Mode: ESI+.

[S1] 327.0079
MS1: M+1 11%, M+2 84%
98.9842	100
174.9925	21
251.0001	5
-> Ion formula probably C9H19Cl3O4P+. Retention time: 6.8 min. CE 57.
Possible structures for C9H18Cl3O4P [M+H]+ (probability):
  Tris(2-chloropropyl) phosphate, CC(Cl)COP(=O)(OCC(C)Cl)OCC(C)Cl (39%)
  Tris(1-chloro-2-propyl)phosphate, CC(CCl)OP(=O)(OC(C)CCl)OC(C)CCl (17%)
  bis(1-chloropropan-2-yl) 2-chloropropyl phosphate, CC(Cl)COP(=O)(OC(C)CCl)OC(C)CCl (6%)
  1-chloropropan-2-yl bis(2-chloropropyl) phosphate, CC(Cl)COP(=O)(OCC(C)Cl)OC(C)CCl (4%)
  Tris(3-chloropropyl) phosphate, O=P(OCCCCl)(OCCCCl)OCCCCl (4%)
  something else (30%)

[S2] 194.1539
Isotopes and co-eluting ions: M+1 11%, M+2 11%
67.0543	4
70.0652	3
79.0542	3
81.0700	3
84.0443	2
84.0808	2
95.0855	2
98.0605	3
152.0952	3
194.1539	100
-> Ion C12H20NO+, likely [M+H]+ of C12H19NO; structure open. Retention time: 6.8 min. CE 57.
Possible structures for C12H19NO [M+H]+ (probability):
  1-azatricyclo[7.3.1.05,13]tridecan-2-one, O=C1CCC2CCCC3CCCN1C32 (15%)
  4-methyl-9-azatricyclo[7.3.0.03,5]dodecan-8-one, CC1C2CCC(=O)N3CCCC3CC12 (6%)
  C=CCC1CCCC(=O)N2CCCC12 (5%)
  something else (74%)
Assigned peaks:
  194.1539: C12H20NO+ precursor
  98.0605: C5H8NO+
  95.0855: C7H11+
  84.0808: C5H10N+
  84.0443: C4H6NO+
  81.0700: C6H9+
  79.0542: C6H7+
  70.0652: C4H8N+
  67.0543: C5H7+

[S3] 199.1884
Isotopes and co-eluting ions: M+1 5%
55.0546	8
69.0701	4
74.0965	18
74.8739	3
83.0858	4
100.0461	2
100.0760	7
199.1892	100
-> Tentatively Azacyclotridecan-2-one, O=C1CCCCCCCCCCCN1 (C12H23NO, [M+H]+). What was isolated is the M+1 isotope of that ion. Retention time: 6.8 min. CE 57.

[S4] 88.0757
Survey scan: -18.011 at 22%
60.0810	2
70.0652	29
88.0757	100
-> Ion C4H10NO+, likely [M+H]+ of C4H9NO; structure open. Retention time: 6.8 min. CE 57.
Assigned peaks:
  88.0757: C4H10NO+ precursor
  70.0652: C4H8N+
  60.0810: C3H10N+

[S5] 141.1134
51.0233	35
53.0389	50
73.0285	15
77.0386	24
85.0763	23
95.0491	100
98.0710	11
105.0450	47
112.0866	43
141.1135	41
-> Ion formula C6H13N4+; adduct and structure open. The spectrum may be mixed. Retention time: 6.9 min. CE 57.

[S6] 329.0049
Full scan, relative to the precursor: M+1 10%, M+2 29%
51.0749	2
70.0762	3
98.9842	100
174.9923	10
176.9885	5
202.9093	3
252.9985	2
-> Ion formula probably C9H19Cl3O4P+. Likely class: Organic phosphoric acids and derivatives. What was isolated is the M+2 isotope of that ion. Retention time: 6.8 min. CE 57.

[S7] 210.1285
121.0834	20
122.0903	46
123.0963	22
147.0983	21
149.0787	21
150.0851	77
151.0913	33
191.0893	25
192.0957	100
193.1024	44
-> Neutral losses: NH3 to 193.1024. The spectrum may be mixed. Retention time: 6.8 min. CE 57.

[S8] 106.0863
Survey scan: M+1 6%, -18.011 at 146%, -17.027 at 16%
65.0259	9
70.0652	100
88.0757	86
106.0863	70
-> Ion C4H12NO2+, likely [M+H]+ of C4H11NO2; structure open. Retention time: 6.9 min. CE 57.
Possible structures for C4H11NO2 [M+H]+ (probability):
  Diethanolamine, OCCNCCO (36%)
  3-aminobutane-1,3-diol, CC(N)(O)CCO (7%)
  1-aminobutane-1,3-diol, CC(O)CC(N)O (7%)
  something else (50%)
Assigned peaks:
  106.0863: C4H12NO2+ precursor
  88.0757: C4H10NO+
  70.0652: C4H8N+

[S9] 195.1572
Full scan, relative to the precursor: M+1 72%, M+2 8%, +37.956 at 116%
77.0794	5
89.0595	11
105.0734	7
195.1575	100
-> Ion formula C12H20NO+; adduct and structure open. What was isolated is the M+1 isotope of that ion. Retention time: 6.7 min. CE 57.

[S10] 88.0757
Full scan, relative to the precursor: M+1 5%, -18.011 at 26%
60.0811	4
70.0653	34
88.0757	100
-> Ion C4H10NO+, likely [M+H]+ of C4H9NO; structure open. Retention time: 6.9 min. CE 57.
Assigned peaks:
  88.0757: C4H10NO+ precursor
  70.0653: C4H8N+
  60.0811: C3H10N+

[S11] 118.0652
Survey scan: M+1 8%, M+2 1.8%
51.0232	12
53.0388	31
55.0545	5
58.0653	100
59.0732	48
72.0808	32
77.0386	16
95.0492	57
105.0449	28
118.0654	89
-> Ion formula C8H8N+; adduct and structure open. Retention time: 6.9 min. CE 57.

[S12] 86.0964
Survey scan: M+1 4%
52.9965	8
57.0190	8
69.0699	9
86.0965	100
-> Ion formula C5H12N+; adduct and structure open. Retention time: 6.7 min. CE 57.

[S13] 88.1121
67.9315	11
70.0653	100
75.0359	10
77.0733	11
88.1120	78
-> Ion formula C5H14N+; adduct and structure open. The spectrum may be mixed. Retention time: 6.7 min. CE 57.

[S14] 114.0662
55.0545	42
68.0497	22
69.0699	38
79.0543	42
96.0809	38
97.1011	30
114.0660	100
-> Ion formula probably C4H8N3O+. The spectrum may be mixed. Retention time: 6.8 min. CE 57.

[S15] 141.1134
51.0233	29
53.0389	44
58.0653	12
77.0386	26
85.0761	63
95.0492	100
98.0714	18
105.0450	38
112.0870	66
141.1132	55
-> Tentatively Methenamine, C1N2CN3CN1CN(C2)C3 (C6H12N4, [M+H]+). Likely class: Diazinanes. The spectrum may be mixed. Retention time: 6.7 min. CE 57.
Possible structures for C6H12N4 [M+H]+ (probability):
  Methenamine, C1N2CN3CN1CN(C2)C3 (61%)
  1,3,5,7-tetrazatricyclo[5.1.1.13,5]decane, C1N2CN1CN1CN(C1)C2 (16%)
  1,2,3,4,5,6,7,8-octahydropyrazino[2,3-b]pyrazine, C1CNC2=C(N1)NCCN2 (4%)
  something else (19%)
Assigned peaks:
  141.1132: C6H13N4+ precursor
  112.0870: C5H10N3+
  98.0714: C4H8N3+
  85.0761: C4H9N2+
  58.0653: C3H8N+
  53.0389: C4H5+
  51.0233: C4H3+

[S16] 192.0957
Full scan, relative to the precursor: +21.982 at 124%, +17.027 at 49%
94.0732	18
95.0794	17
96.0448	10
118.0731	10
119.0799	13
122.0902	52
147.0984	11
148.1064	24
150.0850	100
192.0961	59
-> Neutral losses: C2H2O to 150.0850, CO2 to 148.1064. Retention time: 6.9 min. CE 57.

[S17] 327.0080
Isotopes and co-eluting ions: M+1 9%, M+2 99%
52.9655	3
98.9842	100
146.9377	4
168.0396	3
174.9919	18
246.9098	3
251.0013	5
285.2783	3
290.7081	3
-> Ion formula probably C9H19Cl3O4P+. Likely class: Organic phosphoric acids and derivatives. Retention time: 6.9 min. CE 57.
Possible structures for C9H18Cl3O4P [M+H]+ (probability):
  Tris(1-chloro-2-propyl)phosphate, CC(CCl)OP(=O)(OC(C)CCl)OC(C)CCl (30%)
  Tris(2-chloropropyl) phosphate, CC(Cl)COP(=O)(OCC(C)Cl)OCC(C)Cl (4%)
  something else (66%)

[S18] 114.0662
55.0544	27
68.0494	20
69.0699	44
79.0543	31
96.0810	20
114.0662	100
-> Ion formula probably C4H8N3O+. This scan alone may not settle the call. The spectrum may be mixed. Retention time: 6.9 min. CE 57.

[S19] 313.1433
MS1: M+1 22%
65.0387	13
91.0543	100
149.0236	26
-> [M+H]+ of C19H20O4; probably Benzyl butyl phthalate, CCCCOC(=O)c1ccccc1C(=O)OCc1ccccc1 or a near isomer. Likely class: Benzene and substituted derivatives. Retention time: 6.8 min. CE 57.
Possible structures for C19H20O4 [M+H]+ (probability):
  Benzyl butyl phthalate, CCCCOC(=O)c1ccccc1C(=O)OCc1ccccc1 (85%)
  something else (15%)
Assigned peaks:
  149.0236: C8H5O3+
  91.0543: C7H7+
  65.0387: C5H5+

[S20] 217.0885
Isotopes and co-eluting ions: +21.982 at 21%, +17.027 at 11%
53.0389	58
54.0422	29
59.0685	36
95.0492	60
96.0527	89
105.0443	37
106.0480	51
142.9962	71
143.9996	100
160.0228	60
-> Reads as magnesium adduct ion (MgC4H16N3O4Na+). Retention time: 6.8 min. CE 57.

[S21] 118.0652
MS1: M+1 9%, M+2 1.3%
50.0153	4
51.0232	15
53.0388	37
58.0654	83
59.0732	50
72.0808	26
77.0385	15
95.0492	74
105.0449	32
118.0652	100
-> Ion formula C8H8N+; adduct and structure open. Retention time: 6.8 min. CE 57.

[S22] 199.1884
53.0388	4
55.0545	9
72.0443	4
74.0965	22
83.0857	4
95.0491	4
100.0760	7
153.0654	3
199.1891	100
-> Ion formula probably C12H24NO+. What was isolated is the M+1 isotope of that ion. Retention time: 6.8 min. CE 57.

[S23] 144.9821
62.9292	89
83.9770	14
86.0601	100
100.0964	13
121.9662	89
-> Reads as inorganic or metal-containing ion. Retention time: 6.7 min. CE 57.

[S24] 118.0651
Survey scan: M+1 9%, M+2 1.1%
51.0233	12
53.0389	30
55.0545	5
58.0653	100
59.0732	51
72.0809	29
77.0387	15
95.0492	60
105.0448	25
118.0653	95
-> Ion formula C8H8N+; adduct and structure open. Retention time: 6.8 min. CE 57.

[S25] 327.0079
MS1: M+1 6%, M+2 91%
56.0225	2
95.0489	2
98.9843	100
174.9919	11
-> Ion formula probably C9H19Cl3O4P+. Retention time: 6.8 min. CE 57.

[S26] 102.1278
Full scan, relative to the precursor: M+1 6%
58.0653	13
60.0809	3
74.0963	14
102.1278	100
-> Ion C6H16N+, likely [M+H]+ of C6H15N; structure open. Likely class: Organonitrogen compounds. Retention time: 6.9 min. CE 57.
Possible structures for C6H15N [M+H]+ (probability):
  Triethylamine, CCN(CC)CC (41%)
  hexylamine, CCCCCCN (26%)
  1,3-Dimethylbutylamine, CC(C)CC(C)N (3%)
  something else (30%)
Assigned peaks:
  102.1278: C6H16N+ precursor
  74.0963: C4H12N+
  60.0809: C3H10N+
  58.0653: C3H8N+

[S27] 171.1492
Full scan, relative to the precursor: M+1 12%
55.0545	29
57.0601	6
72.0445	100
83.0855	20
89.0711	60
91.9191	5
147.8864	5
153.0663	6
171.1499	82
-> Ion C9H19N2O+, likely [M+H]+ of C9H18N2O; structure open. Retention time: 6.9 min. CE 57.
Possible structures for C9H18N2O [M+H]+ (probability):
  3-Cyclohexyl-1,1-dimethylurea, CN(C)C(=O)NC1CCCCC1 (27%)
  something else (73%)
Assigned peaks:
  171.1499: C9H19N2O+ precursor
  89.0711: C3H9N2O+
  83.0855: C6H11+
  72.0445: C3H6NO+
  55.0545: C4H7+

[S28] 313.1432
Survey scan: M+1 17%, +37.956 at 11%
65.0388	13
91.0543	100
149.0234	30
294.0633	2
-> [M+H]+ of C19H20O4; probably Benzyl butyl phthalate, CCCCOC(=O)c1ccccc1C(=O)OCc1ccccc1 or a near isomer. Likely class: Benzene and substituted derivatives. Retention time: 6.9 min. CE 57.
Possible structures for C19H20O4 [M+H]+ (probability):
  Benzyl butyl phthalate, CCCCOC(=O)c1ccccc1C(=O)OCc1ccccc1 (85%)
  something else (15%)
Assigned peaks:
  149.0234: C8H5O3+
  91.0543: C7H7+
  65.0388: C5H5+

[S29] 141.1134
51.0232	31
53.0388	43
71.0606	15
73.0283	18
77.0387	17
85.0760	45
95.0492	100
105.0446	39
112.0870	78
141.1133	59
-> Tentatively Methenamine, C1N2CN3CN1CN(C2)C3 (C6H12N4, [M+H]+). Likely class: Diazinanes. The spectrum may be mixed. Retention time: 6.8 min. CE 57.
Possible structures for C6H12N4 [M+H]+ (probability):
  Methenamine, C1N2CN3CN1CN(C2)C3 (60%)
  1,3,5,7-tetrazatricyclo[5.1.1.13,5]decane, C1N2CN1CN1CN(C1)C2 (16%)
  1,2,3,4,5,6,7,8-octahydropyrazino[2,3-b]pyrazine, C1CNC2=C(N1)NCCN2 (4%)
  something else (20%)
Assigned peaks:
  141.1133: C6H13N4+ precursor
  112.0870: C5H10N3+
  85.0760: C4H9N2+
  71.0606: C3H7N2+
  53.0388: C4H5+
  51.0232: C4H3+

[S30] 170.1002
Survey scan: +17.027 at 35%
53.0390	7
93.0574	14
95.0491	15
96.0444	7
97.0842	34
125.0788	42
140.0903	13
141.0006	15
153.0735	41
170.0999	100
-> Neutral losses: NH3 to 153.0735, CH2O to 140.0903, CH3NO to 125.0788. Low-mass fragments fit 53.0390 C4H5+. Retention time: 6.7 min. CE 57.

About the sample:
MS platform: Thermo Q Exactive HF hybrid Orbitrap
Run type: blank
Project: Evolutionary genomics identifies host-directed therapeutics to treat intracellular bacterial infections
